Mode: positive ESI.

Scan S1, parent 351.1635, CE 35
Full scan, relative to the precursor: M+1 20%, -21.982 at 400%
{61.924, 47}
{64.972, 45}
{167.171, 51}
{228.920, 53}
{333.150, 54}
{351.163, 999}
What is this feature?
Ion formula C14H24N4NaO5+; adduct and structure open. This ion alone may not settle the call. RT = 4.8 min

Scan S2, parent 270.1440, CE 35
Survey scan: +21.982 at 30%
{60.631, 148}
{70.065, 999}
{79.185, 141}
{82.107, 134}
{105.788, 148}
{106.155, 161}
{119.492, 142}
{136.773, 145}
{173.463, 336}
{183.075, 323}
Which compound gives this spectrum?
Ion formula C12H20N3O4+; adduct and structure open. This scan alone may not settle the call. Much of the strong signal is not assigned to this ion. RT = 4.9 min

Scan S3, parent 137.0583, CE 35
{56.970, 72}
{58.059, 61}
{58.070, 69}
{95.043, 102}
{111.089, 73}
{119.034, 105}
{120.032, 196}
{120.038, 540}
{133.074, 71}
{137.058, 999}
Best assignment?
Neutral losses: NH3 to 120.032. The spectrum may be mixed. RT = 4.9 min

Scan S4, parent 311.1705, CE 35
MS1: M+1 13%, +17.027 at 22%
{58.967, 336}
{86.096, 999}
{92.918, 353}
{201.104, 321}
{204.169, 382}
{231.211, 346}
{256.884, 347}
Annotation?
Ion formula C14H23N4O4+; adduct and structure open. This scan alone may not settle the call. RT = 4.9 min

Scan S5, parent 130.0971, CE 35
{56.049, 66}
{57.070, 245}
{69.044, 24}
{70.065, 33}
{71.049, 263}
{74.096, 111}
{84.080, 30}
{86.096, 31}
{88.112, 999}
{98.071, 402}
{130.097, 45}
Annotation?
Ion C5H12N3O+, likely [M+H]+ of C5H11N3O; structure open. Estimated probability 0.88. The spectrum may be mixed. RT = 4.8 min.
Peak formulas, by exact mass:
  130.097: precursor
  98.071: C4H8N3+
  74.096: C4H12N+
  71.049: C4H7O+
  57.070: C4H9+
  56.049: C3H6N+
Ranked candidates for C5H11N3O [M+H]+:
  5-(methoxymethyl)-4,5-dihydro-1H-imidazol-2-amine, COCC1CN=C(N)N1, p=13%
  1-azido-4-methoxybutane, COCCCCN=[N+]=[N-], p=7%
  not listed, p=80%

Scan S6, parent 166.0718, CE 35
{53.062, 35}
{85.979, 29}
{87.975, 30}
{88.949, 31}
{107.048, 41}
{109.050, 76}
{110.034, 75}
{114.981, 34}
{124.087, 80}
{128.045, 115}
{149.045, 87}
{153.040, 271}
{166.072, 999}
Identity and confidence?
Ion C6H8N5O+, likely [M+H]+ of C6H7N5O; structure open. RT = 4.8 min

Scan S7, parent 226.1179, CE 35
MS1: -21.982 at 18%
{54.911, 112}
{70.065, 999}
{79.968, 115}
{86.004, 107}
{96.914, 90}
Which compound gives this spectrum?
Ion formula probably C10H16N3O3+. Estimated probability 0.70. RT = 4.8 min.
Peak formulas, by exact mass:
  70.065: C4H8N+

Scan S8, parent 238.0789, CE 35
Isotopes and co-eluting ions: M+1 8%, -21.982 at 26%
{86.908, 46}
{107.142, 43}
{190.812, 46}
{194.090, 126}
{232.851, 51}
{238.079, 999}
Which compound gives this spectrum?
Ion formula probably C8H13N3NaO4+. This scan alone may not settle the call. RT = 4.7 min

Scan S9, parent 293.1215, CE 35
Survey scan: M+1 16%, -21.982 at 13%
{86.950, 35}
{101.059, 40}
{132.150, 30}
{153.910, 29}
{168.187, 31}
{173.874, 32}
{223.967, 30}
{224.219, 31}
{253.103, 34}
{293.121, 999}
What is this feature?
Ion formula probably C11H18N4NaO4+. This scan alone may not settle the call. RT = 4.7 min

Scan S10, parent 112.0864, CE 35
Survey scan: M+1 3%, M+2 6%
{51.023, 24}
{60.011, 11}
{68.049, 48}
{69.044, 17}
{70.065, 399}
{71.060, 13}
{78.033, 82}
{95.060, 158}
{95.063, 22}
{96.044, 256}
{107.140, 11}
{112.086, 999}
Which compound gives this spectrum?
Ion C5H10N3+, likely [M+H]+ of C5H9N3; structure open. Estimated probability 0.74. RT = 4.8 min.
Peak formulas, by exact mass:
  112.086: precursor
  95.060: C5H7N2+
  70.065: C4H8N+
  69.044: C3H5N2+
  68.049: C4H6N+
  51.023: C4H3+
Ranked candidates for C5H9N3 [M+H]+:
  2,5-dihydropyrrole-1-carboximidamide, N=C(N)N1CC=CC1, p=29%
  5-imino-3,4-dihydro-2H-pyridin-6-amine, N=C1CCCN=C1N, p=6%
  not listed, p=65%

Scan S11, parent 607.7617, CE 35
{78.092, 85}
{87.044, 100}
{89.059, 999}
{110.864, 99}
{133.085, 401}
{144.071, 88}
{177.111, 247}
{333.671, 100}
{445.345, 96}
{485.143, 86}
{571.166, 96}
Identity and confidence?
Unknown. The spectrum may be mixed. RT = 4.7 min

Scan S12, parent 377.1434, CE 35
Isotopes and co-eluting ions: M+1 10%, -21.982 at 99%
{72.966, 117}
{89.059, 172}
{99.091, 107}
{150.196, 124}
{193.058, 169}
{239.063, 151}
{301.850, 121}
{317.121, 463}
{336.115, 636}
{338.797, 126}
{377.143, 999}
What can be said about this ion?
Neutral losses: C2H4O2 to 317.121. RT = 4.7 min

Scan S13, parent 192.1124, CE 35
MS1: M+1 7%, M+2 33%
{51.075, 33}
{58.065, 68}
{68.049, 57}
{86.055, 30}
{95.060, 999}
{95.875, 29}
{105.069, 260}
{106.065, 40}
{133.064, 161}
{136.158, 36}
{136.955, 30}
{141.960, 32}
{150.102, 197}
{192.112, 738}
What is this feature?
Ion C10H14N3O+, likely [M+H]+ of C10H13N3O; structure open. Estimated probability 0.75. RT = 4.8 min.
Peak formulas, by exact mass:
  192.112: precursor
  150.102: C8H12N3+
  133.064: C9H9O+
  105.069: C8H9+
  95.060: C5H7N2+
  68.049: C4H6N+
  58.065: C3H8N+
Ranked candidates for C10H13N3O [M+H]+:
  N-[2-(1H-imidazol-5-yl)ethyl]pent-4-ynamide, C#CCCC(=O)NCCc1cnc[nH]1, p=34%
  3-[2-(1H-imidazol-5-yl)ethylamino]cyclopent-2-en-1-one, O=C1C=C(NCCc2cnc[nH]2)CC1, p=8%
  not listed, p=58%

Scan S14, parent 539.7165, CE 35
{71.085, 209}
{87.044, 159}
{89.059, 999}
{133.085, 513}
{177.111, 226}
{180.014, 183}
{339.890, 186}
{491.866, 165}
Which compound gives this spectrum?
Not annotated. RT = 4.8 min

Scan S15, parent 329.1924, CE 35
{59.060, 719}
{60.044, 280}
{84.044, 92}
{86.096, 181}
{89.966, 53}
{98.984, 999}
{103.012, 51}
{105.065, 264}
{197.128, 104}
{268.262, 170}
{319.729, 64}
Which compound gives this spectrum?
Unknown. The spectrum may be mixed. RT = 4.8 min

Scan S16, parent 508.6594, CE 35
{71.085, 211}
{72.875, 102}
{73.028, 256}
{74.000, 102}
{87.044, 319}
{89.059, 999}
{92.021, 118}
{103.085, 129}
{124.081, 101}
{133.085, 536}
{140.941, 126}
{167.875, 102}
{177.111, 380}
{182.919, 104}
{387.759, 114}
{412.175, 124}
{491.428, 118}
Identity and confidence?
No annotation. The spectrum may be mixed. RT = 4.8 min

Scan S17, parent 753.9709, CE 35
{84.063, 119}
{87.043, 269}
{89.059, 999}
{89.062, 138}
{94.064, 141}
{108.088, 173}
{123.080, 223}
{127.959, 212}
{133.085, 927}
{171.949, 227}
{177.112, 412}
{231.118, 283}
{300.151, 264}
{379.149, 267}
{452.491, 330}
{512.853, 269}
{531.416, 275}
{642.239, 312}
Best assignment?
Not annotated. The spectrum may be mixed. RT = 4.7 min

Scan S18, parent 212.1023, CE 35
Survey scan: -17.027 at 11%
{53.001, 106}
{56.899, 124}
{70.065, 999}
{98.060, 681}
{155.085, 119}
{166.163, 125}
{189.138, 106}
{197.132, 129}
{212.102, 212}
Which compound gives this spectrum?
Ion C9H14N3O3+, likely [M+H]+ of C9H13N3O3; structure open. This scan alone may not settle the call. Estimated probability 0.74. RT = 4.9 min.
Peak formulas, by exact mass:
  212.102: precursor
  98.060: C5H8NO+
  70.065: C4H8N+

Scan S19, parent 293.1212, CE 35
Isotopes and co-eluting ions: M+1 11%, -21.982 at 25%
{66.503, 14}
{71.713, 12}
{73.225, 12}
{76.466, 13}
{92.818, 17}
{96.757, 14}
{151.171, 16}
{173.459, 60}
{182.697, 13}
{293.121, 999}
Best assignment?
Ion formula probably C11H18N4NaO4+. This scan alone may not settle the call. RT = 4.8 min

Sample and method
Source: Homo sapiens
Instrument: Obitrap ID-X Tribrid
Study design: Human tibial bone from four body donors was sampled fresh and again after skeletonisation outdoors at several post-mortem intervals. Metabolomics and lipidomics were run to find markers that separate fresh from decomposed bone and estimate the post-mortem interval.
Decomposition stage: Fresh
Time: 2-10 days (fresh, pre-placement)
Material: tibial bone
Method: HILIC, positive ESI, metabolomics
Clinical group: deceased body donor
Dataset: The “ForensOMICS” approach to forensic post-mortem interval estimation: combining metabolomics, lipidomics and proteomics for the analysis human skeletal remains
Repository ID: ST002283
